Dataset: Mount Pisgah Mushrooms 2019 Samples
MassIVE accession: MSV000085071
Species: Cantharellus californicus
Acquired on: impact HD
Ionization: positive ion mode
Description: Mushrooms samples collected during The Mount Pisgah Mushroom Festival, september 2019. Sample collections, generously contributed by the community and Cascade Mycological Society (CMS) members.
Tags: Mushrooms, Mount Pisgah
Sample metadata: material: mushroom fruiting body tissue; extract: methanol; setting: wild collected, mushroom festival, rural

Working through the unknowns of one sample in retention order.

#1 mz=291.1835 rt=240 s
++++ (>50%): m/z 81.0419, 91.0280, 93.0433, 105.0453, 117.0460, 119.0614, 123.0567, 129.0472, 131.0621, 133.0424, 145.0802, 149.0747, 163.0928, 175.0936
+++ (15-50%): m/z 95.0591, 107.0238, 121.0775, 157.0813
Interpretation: Unassigned.

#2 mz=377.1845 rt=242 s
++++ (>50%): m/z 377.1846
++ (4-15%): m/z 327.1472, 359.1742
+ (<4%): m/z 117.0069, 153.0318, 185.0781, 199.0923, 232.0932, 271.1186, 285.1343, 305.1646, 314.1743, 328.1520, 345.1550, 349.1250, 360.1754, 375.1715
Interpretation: Ion C21H26N2NaO3+, likely [M+Na]+ of C21H26N2O3; structure open. This ion alone may not settle the call.
Annotated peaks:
153.0318 C9H6NaO+
232.0932 C11H15NNaO3+
271.1186 C14H18NNaO3+•
285.1343 C15H20NNaO3+•
305.1646 C20H21N2O+ (loss of CH5NaO2)
359.1742 C21H24N2NaO2+ (loss of H2O)
377.1846 C21H26N2NaO3+ precursor

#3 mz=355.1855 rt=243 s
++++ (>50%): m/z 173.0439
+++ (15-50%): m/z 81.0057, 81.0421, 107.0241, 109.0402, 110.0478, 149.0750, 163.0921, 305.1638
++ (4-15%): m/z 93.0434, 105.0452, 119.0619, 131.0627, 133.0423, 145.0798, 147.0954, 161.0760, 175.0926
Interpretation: Low-mass fragments fit 105.0452 C6H5N2+.

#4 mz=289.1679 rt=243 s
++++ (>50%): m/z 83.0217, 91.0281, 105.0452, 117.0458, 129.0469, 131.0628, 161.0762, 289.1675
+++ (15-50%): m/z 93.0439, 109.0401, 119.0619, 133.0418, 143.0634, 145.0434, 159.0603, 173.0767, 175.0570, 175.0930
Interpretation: Low-mass fragments fit 109.0401 C5H5N2O+, 93.0439 C5H5N2+.

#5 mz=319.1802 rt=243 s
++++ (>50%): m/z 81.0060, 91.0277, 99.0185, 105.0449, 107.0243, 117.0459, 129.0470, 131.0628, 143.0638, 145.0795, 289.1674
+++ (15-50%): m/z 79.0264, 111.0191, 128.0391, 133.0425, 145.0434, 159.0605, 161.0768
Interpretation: Low-mass fragments fit 111.0191 C4H3N2O2+, 105.0449 C6H5N2+, 99.0185 C3H3N2O2+.

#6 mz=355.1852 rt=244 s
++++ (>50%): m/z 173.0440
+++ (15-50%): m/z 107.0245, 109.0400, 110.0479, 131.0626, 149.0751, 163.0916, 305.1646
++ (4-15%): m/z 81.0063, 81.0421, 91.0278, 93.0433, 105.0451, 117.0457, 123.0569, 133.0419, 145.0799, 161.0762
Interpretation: Low-mass fragments fit 109.0400 C5H5N2O+, 105.0451 C6H5N2+.

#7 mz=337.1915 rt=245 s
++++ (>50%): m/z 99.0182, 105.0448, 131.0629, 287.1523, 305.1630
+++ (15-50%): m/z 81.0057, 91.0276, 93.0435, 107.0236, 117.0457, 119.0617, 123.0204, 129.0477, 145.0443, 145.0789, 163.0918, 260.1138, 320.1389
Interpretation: Tentative composition C21H25N2O2+. Much of the strong signal is not assigned to this ion.

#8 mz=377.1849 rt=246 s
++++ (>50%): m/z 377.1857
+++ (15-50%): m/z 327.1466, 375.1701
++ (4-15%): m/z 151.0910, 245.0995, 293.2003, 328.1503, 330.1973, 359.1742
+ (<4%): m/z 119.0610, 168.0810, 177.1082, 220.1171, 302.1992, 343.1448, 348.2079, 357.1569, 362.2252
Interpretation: Tentative composition C21H26N2NaO3+. This ion alone may not settle the call.

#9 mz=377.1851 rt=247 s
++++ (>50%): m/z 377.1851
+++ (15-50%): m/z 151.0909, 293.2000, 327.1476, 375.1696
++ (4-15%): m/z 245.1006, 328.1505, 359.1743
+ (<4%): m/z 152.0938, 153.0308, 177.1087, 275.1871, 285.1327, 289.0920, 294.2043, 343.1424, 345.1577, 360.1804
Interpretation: Tentative composition C21H26N2NaO3+. This ion alone may not settle the call.
Annotated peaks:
153.0308 C9H6NaO+
275.1871 C17H25NO2+•
285.1327 C15H20NNaO3+•
345.1577 C20H22N2NaO2+ (loss of CH4O)
359.1743 C21H24N2NaO2+ (loss of H2O)
377.1851 C21H26N2NaO3+ precursor

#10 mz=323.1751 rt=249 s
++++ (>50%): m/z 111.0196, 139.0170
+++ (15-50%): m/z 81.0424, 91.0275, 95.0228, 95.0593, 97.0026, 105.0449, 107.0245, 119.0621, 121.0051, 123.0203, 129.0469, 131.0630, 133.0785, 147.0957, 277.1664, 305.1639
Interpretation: Neutral losses: H2O to 305.1639. Low-mass fragments fit 105.0449 C6H5N2+.

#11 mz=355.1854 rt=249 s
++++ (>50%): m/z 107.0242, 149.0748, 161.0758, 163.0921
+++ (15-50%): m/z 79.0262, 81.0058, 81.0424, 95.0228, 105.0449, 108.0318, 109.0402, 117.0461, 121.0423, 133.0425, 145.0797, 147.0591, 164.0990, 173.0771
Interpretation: Low-mass fragments fit 105.0449 C6H5N2+.

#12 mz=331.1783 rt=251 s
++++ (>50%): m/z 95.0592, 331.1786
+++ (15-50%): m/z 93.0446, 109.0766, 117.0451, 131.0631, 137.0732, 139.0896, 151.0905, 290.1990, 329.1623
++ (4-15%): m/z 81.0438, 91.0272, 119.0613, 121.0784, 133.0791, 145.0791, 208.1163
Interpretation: Low-mass fragments fit 117.0451 C7H5N2+, 109.0766 C6H9N2+, 93.0446 C5H5N2+.

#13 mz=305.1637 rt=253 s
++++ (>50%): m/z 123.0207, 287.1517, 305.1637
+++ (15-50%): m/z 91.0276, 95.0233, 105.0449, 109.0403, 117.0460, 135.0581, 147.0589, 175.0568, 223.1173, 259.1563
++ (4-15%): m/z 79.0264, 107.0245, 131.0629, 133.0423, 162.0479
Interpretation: Neutral losses: H2O to 287.1517. Low-mass fragments fit 105.0449 C6H5N2+, 95.0233 C4H3N2O+.

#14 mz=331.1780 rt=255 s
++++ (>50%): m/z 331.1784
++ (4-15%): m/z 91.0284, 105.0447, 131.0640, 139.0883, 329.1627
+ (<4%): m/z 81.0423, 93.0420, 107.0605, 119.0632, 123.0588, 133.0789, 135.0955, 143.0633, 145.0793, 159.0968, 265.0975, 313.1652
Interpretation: Low-mass fragments fit 107.0605 C6H7N2+, 105.0447 C6H5N2+, 91.0284 C5H3N2+.

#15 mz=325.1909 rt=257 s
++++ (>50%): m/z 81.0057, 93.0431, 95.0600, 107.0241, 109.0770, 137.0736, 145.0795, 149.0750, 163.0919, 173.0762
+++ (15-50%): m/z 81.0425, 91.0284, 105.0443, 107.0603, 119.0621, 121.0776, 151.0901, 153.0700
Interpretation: Low-mass fragments fit 107.0603 C6H7N2+, 105.0443 C6H5N2+, 95.0600 C5H7N2+, 91.0284 C5H3N2+.

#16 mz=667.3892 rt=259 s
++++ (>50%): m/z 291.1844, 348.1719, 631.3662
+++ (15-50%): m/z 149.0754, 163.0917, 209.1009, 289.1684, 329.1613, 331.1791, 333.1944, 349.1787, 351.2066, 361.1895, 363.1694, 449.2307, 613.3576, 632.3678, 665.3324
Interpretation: Neutral losses: 2 H2O to 631.3662, 3 H2O to 613.3576.

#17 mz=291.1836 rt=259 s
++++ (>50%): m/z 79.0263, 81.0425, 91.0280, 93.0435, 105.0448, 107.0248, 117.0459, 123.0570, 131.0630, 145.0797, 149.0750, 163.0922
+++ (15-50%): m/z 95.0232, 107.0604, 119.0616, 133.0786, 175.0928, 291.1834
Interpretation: Low-mass fragments fit 107.0604 C6H7N2+, 105.0448 C6H5N2+.

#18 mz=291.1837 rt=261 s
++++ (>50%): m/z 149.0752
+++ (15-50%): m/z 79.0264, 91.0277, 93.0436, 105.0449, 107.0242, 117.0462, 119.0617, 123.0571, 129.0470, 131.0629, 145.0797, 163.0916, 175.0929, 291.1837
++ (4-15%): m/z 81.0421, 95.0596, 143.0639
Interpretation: Low-mass fragments fit 105.0449 C6H5N2+, 95.0596 C5H7N2+.

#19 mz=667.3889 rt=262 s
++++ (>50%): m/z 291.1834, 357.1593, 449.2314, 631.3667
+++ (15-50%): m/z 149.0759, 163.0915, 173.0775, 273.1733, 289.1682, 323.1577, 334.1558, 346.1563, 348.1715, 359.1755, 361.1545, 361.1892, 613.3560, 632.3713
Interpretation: Neutral losses: 2 H2O to 631.3667, 3 H2O to 613.3560.

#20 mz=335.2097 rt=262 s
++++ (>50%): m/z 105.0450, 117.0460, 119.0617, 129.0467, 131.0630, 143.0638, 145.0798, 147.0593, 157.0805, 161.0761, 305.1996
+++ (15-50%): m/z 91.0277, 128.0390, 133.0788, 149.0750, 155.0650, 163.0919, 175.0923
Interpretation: Neutral losses: CH2O to 305.1996. Low-mass fragments fit 105.0450 C6H5N2+.

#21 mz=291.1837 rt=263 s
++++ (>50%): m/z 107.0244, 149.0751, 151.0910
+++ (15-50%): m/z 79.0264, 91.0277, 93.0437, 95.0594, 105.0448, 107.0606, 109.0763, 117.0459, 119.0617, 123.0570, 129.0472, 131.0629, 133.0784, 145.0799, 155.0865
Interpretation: Low-mass fragments fit 109.0763 C6H9N2+, 107.0606 C6H7N2+, 105.0448 C6H5N2+.

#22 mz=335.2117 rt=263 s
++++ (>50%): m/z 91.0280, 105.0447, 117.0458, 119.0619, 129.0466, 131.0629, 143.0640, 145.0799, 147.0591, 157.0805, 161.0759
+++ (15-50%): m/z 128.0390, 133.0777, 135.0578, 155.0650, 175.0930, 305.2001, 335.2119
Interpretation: Neutral losses: CH2O to 305.2001. Low-mass fragments fit 105.0447 C6H5N2+.

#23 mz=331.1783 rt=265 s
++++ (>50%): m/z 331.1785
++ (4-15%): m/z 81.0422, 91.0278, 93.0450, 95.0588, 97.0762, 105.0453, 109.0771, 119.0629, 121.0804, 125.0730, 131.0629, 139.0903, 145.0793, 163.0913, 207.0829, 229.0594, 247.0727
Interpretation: Low-mass fragments fit 97.0762 C5H9N2+, 93.0450 C5H5N2+.

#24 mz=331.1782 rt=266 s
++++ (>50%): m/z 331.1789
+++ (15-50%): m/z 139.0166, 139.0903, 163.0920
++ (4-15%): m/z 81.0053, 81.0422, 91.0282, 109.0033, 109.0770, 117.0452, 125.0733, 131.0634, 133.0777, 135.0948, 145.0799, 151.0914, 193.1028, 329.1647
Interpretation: Low-mass fragments fit 117.0452 C7H5N2+.

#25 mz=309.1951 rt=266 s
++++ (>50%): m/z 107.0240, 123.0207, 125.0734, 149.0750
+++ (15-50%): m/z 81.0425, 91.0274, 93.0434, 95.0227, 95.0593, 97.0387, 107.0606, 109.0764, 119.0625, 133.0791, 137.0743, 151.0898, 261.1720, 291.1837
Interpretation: Neutral losses: H2O to 291.1837. Low-mass fragments fit 109.0764 C6H9N2+, 107.0606 C6H7N2+.
